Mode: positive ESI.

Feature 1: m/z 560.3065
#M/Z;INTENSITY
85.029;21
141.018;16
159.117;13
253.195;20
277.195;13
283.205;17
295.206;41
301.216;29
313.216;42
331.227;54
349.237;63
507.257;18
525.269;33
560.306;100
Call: Ion C27H46NO11+, likely [M+NH4]+ of C27H42O11; structure open. Elutes at 348 s.

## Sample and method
Organism: Homo sapiens
Study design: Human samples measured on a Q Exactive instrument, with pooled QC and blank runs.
Run details: method: Q Exactive
Data set: data grenoble-08-06-2020-blabla
Tags: chu
